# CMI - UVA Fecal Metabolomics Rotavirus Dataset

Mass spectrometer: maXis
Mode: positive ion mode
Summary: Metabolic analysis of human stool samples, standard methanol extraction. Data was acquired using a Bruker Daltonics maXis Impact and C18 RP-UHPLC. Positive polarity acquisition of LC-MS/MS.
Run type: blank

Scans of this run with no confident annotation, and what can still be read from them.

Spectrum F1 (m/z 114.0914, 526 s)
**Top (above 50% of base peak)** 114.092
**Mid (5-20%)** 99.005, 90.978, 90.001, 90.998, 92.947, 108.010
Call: Tentative composition C6H12NO+. This scan alone may not settle the call.

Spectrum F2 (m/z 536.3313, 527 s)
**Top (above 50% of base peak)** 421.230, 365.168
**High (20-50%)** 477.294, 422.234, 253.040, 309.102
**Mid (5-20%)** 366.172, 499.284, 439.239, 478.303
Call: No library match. No confident formula.

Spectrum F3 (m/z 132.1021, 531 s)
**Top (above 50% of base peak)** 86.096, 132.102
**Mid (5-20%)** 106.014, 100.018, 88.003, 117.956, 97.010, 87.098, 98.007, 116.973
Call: Tentatively Leucine, CC(C)CC(N)C(=O)O or a related isomer (C6H13NO2, [M+H]+). Estimated probability 0.51.
Ranked candidates for C6H13NO2 [M+H]+: Leucine, CC(C)CC(N)C(=O)O: 0.51 | Isoleucine, CCC(C)C(N)C(=O)O: 0.07 | other: 0.42
Assigned peaks: 86.096 C5H12N+ (loss of CH2O2) | 132.102 C6H14NO2+ precursor

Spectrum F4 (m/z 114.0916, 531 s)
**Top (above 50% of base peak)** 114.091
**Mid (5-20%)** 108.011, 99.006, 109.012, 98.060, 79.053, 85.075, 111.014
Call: Ion C6H12NO+, likely [M+H]+ of C6H11NO; structure open.

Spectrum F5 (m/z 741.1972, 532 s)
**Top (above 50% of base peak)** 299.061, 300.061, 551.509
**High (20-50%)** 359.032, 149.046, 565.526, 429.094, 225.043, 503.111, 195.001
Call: Reads as siloxane background ion. This scan alone may not settle the call. Estimated probability 0.93.

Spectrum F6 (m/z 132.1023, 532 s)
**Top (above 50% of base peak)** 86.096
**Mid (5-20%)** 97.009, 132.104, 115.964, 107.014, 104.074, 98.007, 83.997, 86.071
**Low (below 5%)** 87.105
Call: Tentatively Leucine, CC(C)CC(N)C(=O)O or a related isomer (C6H13NO2, [M+H]+). Estimated probability 0.51.
Ranked candidates for C6H13NO2 [M+H]+: Leucine, CC(C)CC(N)C(=O)O: 0.51 | Isoleucine, CCC(C)C(N)C(=O)O: 0.07 | other: 0.42
Assigned peaks: 86.096 C5H12N+ (loss of CH2O2)

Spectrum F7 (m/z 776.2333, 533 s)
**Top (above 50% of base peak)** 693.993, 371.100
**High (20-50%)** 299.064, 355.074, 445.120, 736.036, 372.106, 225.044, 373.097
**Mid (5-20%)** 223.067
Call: Reads as siloxane background ion. Estimated probability 0.95.

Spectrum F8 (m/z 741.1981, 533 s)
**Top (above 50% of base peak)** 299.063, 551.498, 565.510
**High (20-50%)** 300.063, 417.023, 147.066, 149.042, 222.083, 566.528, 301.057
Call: Reads as siloxane background ion. This scan alone may not settle the call. Estimated probability 0.93.

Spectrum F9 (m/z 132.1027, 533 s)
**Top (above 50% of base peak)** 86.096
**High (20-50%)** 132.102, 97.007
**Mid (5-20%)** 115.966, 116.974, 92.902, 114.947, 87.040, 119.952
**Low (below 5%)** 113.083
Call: Tentatively Leucine, CC(C)CC(N)C(=O)O or a related isomer (C6H13NO2, [M+H]+). Estimated probability 0.51.
Ranked candidates for C6H13NO2 [M+H]+: Leucine, CC(C)CC(N)C(=O)O: 0.51 | Isoleucine, CCC(C)C(N)C(=O)O: 0.07 | other: 0.42
Assigned peaks: 86.096 C5H12N+ (loss of CH2O2) | 132.102 C6H14NO2+ precursor

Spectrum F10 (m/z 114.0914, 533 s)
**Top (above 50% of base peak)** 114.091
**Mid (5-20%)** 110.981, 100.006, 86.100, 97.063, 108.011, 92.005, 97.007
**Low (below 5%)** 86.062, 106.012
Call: Tentative composition C6H12NO+.

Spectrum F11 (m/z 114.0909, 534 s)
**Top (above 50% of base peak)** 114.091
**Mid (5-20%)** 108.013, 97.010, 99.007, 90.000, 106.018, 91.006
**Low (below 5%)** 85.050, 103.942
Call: Tentative composition C6H12NO+. This scan alone may not settle the call.

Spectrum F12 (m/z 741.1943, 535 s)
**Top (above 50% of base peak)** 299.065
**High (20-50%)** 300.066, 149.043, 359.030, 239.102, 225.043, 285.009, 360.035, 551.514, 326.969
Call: Reads as siloxane background ion. This scan alone may not settle the call. Estimated probability 0.93.

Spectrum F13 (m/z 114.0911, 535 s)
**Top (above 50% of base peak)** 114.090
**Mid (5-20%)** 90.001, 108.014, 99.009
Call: Tentative composition C6H12NO+. This scan alone may not settle the call.

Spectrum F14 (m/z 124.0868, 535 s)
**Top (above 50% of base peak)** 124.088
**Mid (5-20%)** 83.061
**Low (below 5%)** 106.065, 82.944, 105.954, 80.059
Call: Ion formula C6H10N3+; adduct and structure open. This scan alone may not settle the call.

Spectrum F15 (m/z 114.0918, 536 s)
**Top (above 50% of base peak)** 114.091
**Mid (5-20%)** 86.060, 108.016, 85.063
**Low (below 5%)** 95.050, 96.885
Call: Ion C6H12NO+, likely [M+H]+ of C6H11NO; structure open.

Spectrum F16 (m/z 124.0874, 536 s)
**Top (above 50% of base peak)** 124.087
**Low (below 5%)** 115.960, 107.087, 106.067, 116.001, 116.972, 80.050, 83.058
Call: Ion formula C6H10N3+; adduct and structure open. This scan alone may not settle the call.

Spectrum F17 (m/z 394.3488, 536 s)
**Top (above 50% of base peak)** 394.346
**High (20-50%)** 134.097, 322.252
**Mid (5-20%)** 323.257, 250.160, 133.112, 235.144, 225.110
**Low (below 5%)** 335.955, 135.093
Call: Tentatively DODPA, CC(C)(C)CC(C)(C)c1ccc(Nc2ccc(C(C)(C)CC(C)(C)C)cc2)cc1 or a related isomer (C28H43N, [M+H]+). Estimated probability 0.57.
Ranked candidates for C28H43N [M+H]+: DODPA, CC(C)(C)CC(C)(C)c1ccc(Nc2ccc(C(C)(C)CC(C)(C)C)cc2)cc1: 0.25 | other: 0.75
Assigned peaks: 134.097 C9H12N+ | 322.252 C23H32N+ (loss of C5H12) | 394.346 C28H44N+ precursor

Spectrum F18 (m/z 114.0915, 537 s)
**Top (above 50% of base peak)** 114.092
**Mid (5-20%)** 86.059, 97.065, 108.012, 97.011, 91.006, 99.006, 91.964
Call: Tentative composition C6H12NO+.

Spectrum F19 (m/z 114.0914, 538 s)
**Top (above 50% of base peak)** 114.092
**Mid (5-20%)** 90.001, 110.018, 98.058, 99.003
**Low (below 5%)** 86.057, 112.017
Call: Tentative composition C6H12NO+.

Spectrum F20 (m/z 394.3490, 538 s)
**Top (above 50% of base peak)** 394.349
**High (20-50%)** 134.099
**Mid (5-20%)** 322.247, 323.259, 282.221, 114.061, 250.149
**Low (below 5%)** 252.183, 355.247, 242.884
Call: Tentative composition C28H44N+. This scan alone may not settle the call.

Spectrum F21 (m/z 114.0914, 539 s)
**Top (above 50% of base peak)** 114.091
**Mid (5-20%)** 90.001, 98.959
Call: Tentative composition C6H12NO+. This scan alone may not settle the call.

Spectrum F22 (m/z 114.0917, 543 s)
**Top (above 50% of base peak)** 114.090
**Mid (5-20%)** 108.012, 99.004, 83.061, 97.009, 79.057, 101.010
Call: Tentative composition C6H12NO+. This scan alone may not settle the call.

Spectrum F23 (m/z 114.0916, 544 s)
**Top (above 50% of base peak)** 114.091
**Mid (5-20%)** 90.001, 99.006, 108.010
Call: Tentative composition C6H12NO+.

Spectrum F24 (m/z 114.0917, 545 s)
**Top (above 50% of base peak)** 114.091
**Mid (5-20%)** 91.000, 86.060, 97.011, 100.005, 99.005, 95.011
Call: Ion C6H12NO+, likely [M+H]+ of C6H11NO; structure open.

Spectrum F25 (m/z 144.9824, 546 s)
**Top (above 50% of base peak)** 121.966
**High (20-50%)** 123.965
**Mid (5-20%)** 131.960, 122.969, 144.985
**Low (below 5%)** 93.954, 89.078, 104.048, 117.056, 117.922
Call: Reads as inorganic or metal-containing ion. Estimated probability 0.80.

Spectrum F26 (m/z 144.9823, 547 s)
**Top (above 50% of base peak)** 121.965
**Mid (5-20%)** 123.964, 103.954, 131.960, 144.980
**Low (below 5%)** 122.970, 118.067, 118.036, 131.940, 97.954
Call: Reads as inorganic or metal-containing ion. Estimated probability 0.80.

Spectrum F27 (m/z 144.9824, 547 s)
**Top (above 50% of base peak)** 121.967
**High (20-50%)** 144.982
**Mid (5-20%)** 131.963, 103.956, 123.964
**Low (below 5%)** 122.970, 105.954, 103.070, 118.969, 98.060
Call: Reads as inorganic or metal-containing ion. Estimated probability 0.80.

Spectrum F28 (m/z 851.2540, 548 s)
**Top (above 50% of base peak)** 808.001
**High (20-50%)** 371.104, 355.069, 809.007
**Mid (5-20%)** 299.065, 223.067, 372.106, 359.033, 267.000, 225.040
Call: Reads as siloxane background ion. This scan alone may not settle the call. Estimated probability 0.93.

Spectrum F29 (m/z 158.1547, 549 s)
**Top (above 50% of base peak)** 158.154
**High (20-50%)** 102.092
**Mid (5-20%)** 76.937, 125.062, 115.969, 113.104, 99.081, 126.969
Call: Ion C9H20NO+, likely [M+H]+ of C9H19NO; structure open.

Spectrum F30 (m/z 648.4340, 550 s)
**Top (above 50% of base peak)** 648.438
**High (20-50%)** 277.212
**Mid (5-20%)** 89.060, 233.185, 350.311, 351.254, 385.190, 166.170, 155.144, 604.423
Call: Tentative composition C33H62NO11+. This spectrum alone may not be enough to confirm it.

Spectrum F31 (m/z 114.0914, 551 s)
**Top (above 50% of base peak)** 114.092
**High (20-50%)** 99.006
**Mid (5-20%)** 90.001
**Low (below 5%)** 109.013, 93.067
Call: Tentative composition C6H12NO+.

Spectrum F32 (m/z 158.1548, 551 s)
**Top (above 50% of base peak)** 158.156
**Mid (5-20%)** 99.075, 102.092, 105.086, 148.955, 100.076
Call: Ion C9H20NO+, likely [M+H]+ of C9H19NO; structure open.

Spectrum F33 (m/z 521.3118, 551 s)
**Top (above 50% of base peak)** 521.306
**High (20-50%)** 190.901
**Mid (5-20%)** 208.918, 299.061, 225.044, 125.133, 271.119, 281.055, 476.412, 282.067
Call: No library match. No confident formula. Fragments with one fitting formula: 125.133 C9H17+.

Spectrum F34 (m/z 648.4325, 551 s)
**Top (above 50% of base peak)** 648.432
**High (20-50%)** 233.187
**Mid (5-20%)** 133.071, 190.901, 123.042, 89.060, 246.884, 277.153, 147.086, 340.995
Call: Tentative composition C33H62NO11+. This spectrum alone may not be enough to confirm it.
